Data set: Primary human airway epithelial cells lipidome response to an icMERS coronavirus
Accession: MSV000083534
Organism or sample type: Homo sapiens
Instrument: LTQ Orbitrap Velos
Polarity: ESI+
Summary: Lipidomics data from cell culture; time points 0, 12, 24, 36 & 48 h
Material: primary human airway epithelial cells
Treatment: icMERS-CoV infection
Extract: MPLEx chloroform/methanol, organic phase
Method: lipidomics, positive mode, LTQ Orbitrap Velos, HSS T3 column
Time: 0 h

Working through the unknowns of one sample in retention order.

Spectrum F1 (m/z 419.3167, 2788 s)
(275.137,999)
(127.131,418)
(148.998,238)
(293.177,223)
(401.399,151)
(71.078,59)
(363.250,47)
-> Ion formula C26H43O4+; adduct and structure open. A better scan would help confirm this. Much of the strong signal is not assigned to this ion.

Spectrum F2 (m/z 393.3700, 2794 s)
(137.132,999) C10H17+
(109.101,863) C8H13+
(123.117,851) C9H15+
(183.138,690) C11H19O2+
(95.086,644) C7H11+
(97.101,371) C7H13+
(151.148,370) C11H19+
(393.374,363) precursor
(111.117,360) C8H15+
(375.362,327) C26H47O+ loss of H2O
-> Tentative composition C26H49O2+.

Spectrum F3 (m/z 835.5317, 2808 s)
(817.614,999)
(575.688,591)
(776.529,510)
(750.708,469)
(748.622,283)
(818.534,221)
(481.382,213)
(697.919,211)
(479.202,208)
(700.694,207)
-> Tentative composition C48H76NaO10+. Much of the strong signal is not assigned to this ion.

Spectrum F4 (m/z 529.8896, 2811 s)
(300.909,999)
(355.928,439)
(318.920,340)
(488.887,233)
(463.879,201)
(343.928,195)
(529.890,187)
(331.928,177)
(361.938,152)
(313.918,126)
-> Reads as inorganic or metal-containing ion.

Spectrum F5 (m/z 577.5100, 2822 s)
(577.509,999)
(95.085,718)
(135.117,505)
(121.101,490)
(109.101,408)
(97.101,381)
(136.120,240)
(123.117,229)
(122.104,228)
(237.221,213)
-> Low-mass fragments fit 135.117 C10H15+, 123.117 C9H15+, 121.101 C9H13+, 109.101 C8H13+, 97.101 C7H13+, 95.085 C7H11+. Formula candidates: C37H70O2P+ (70% of fragment height). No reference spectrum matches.

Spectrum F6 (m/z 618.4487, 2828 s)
(280.110,999) C14H19NO3P+
(339.272,447)
(308.154,298)
(600.471,242)
(311.297,83)
(182.130,34)
-> Likely the lipid PE O-28:2 (C33H64NO7P, [M+H]+). A better scan would help confirm this.

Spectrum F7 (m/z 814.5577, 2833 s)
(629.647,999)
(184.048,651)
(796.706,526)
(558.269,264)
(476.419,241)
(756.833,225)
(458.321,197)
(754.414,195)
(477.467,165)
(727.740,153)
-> Tentative composition C44H81NO10P+. This ion alone may not settle the call.

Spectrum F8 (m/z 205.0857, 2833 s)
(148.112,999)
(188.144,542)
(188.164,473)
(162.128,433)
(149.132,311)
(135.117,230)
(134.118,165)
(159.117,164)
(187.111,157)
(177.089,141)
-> Tentative composition C12H13O3+. This spectrum alone may not be enough to confirm it.

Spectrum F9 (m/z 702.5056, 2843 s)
(183.994,999)
(643.468,195) C36H68O7P+ loss of C2H5NO
(642.502,178)
(685.637,60)
(684.752,33)
(503.417,33)
-> Ion C38H73NO8P+, likely [M+H]+ of C38H72NO8P; structure open. A better scan would help confirm this.

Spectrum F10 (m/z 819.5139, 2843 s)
(339.289,999) C21H39O3+
(481.232,990) C23H39NaO7P+
(361.273,896) C23H37O3+
(383.255,658)
(120.966,573)
(459.247,516) C21H41NaO7P+
(819.502,350)
(195.003,112) C3H9NaO6P+
(463.220,49) C23H37NaO6P+
(441.237,37)
-> Ion C44H77NaO10P+, likely [M+Na]+ of C44H77O10P; structure open.

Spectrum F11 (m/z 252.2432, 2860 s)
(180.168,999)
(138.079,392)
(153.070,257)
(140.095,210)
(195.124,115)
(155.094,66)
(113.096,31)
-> Ion formula C15H30N3+; adduct and structure open. A better scan would help confirm this. Much of the strong signal is not assigned to this ion.

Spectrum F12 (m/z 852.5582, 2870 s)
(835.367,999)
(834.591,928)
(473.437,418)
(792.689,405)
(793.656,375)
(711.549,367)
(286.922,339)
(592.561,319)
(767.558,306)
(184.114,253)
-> Tentative composition C43H83NO13P+. This ion alone may not settle the call. Much of the strong signal is not assigned to this ion.

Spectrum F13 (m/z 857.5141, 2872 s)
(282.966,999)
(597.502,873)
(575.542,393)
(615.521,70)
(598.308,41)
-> Tentative composition C43H79NaO13P+. A better scan would help confirm this.

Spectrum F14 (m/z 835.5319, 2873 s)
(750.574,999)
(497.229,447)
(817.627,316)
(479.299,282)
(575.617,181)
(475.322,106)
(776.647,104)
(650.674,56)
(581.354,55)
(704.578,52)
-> Tentative composition C43H80O13P+. This ion alone may not settle the call. Much of the strong signal is not assigned to this ion.

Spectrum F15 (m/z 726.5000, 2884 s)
(543.437,999) C33H60NaO4+
(146.982,996) C2H5NaO4P+
(667.430,640) C35H65NaO8P+ loss of C3H9N
(521.456,479)
(726.503,368) precursor
(184.073,90)
(439.221,36)
-> Ion C38H74NNaO8P+, likely [M+Na]+ of C38H74NO8P; structure open. Class: Glycerophospholipids.
